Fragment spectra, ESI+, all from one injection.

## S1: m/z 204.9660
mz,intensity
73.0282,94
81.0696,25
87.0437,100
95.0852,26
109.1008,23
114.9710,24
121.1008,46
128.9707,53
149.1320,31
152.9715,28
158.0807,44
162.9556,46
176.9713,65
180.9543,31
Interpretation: Mass differences fit CO to 176.9713, C2H2O to 162.9556. No confident formula. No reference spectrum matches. Observed at 897 s.

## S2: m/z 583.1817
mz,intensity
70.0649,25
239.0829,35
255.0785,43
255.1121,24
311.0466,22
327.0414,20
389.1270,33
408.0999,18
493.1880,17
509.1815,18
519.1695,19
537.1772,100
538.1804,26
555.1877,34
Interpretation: Mass differences fit CO to 555.1877, CH2O2 to 537.1772, C2H2O3 to 509.1815. Fragments with one fitting formula: 70.0649 C4H8N+. Often a marker: 70.0649 (proline immonium); isomers are possible. No confident formula. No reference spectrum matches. Observed at 900 s.

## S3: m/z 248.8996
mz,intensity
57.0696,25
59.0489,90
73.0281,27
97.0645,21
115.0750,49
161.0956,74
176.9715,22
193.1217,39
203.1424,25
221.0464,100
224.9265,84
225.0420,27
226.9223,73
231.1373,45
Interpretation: No confident formula. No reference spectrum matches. Observed at 902 s.

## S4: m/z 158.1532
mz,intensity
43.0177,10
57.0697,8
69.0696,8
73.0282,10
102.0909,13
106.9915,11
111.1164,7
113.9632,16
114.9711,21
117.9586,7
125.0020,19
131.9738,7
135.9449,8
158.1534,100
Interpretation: Likely formula C9H19NO ([M+H]+, ion C9H20NO+). Observed at 904 s.

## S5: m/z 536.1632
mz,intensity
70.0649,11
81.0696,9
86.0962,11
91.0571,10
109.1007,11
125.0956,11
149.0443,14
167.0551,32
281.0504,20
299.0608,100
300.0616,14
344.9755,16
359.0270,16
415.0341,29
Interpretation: Fragments with one fitting formula: 149.0443 C5H9O5+, 125.0956 C8H13O+, 109.1007 C8H13+, 86.0962 C5H12N+, 81.0696 C6H9+, 70.0649 C4H8N+. No confident formula. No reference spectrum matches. Observed at 904 s.

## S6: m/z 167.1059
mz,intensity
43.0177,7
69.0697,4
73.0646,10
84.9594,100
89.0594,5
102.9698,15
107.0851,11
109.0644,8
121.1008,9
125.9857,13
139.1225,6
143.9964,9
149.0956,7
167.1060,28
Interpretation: Likely formula C10H14O2 ([M+H]+, ion C10H15O2+). Much of the strong signal is not assigned to this ion. Observed at 907 s.

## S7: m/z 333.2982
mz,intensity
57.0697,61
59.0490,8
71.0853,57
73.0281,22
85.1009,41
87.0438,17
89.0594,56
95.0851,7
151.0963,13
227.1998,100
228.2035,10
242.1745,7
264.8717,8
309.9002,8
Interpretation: Composition C19H41O4+; not identified further. Estimated probability 0.98. Observed at 908 s.
Peaks:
57.0697: C4H9+
59.0490: C3H7O+
71.0853: C5H11+
73.0281: C3H5O2+
85.1009: C6H13+
87.0438: C4H7O2+
95.0851: C7H11+
151.0963: C6H15O4+

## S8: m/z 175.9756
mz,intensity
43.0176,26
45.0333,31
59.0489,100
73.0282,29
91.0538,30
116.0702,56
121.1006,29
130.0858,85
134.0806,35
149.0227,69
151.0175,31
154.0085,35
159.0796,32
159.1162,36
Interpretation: Fragments with one fitting formula: 43.0176 C2H3O+. No confident formula. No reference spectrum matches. Observed at 910 s.

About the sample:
Organism: Archangium primigenium
Mass spectrometer: Orbitrap Fusion
Method: Orbitrap Fusion
Project: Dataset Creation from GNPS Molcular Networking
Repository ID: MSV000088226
